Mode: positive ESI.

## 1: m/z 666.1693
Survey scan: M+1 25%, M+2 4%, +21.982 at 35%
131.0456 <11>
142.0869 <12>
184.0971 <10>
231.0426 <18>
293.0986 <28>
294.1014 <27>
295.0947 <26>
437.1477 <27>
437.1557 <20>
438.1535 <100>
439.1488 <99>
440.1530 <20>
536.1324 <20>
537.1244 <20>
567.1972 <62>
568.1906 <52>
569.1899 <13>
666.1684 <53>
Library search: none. No confident formula. Fragments with one fitting formula: 142.0869 C7H12NO2+. Retention 4.5 min. Collision energy 15.

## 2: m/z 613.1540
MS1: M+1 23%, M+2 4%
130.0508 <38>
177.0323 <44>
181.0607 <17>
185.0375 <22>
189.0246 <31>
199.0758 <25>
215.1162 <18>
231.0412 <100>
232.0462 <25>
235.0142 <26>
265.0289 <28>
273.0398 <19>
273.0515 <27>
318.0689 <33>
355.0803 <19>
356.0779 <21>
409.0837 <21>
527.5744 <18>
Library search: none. No confident formula. Fragments with one fitting formula: 130.0508 C5H8NO3+. Retention 3.9 min. Collision energy 15.

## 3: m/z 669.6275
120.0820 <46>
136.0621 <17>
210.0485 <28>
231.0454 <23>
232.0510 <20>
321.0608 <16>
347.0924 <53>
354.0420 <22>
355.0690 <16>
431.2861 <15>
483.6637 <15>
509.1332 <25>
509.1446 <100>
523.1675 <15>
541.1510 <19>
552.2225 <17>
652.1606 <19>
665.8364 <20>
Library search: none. No confident formula. Fragments with one fitting formula: 136.0621 C5H6N5+. The spectrum may be mixed. Retention 3.1 min. Collision energy 15.

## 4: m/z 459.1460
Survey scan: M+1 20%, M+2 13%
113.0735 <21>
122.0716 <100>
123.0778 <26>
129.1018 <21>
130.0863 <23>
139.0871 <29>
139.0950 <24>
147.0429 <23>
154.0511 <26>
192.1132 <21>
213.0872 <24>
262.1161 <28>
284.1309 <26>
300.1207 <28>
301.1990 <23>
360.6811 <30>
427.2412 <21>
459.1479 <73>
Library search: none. No confident formula. Fragments with one fitting formula: 154.0511 C7H8NO3+, 139.0871 C7H11N2O+, 122.0716 C6H8N3+. Retention 5.1 min. Collision energy 15.

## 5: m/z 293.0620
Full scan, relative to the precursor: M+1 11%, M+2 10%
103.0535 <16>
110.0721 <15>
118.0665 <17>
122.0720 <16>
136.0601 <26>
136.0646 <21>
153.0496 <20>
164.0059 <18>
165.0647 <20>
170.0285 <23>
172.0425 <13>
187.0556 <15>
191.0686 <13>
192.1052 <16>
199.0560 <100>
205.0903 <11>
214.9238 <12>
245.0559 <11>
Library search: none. No confident formula. Retention 4.3 min. Collision energy 15.

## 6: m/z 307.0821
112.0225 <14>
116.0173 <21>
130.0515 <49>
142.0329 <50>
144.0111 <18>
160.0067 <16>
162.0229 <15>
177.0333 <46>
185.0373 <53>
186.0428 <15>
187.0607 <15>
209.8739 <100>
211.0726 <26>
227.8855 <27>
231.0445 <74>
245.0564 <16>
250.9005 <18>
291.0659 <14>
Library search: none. No confident formula. The spectrum may be mixed. Retention 3.1 min. Collision energy 15.

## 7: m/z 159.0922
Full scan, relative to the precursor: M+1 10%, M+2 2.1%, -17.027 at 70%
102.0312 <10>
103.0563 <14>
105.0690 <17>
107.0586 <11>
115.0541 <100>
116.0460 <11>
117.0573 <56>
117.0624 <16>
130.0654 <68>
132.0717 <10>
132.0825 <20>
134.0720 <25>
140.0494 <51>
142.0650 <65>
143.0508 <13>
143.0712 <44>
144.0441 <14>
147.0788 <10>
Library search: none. No confident formula. Precursor loses HCN to 132.0825. Fragments with one fitting formula: 142.0650 C10H8N+, 130.0654 C9H8N+, 115.0541 C9H7+. Retention 3.6 min. Collision energy 15.

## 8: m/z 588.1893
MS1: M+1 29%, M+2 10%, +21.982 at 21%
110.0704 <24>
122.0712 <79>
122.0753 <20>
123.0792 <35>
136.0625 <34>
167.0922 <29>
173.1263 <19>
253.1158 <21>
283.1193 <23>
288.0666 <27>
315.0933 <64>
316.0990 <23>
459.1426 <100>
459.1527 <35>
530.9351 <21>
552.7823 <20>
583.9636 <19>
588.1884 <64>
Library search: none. No confident formula. Fragments with one fitting formula: 122.0712 C6H8N3+. Retention 5.1 min. Collision energy 15.

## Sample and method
Acquired on: Waters SYNAPT G2-S
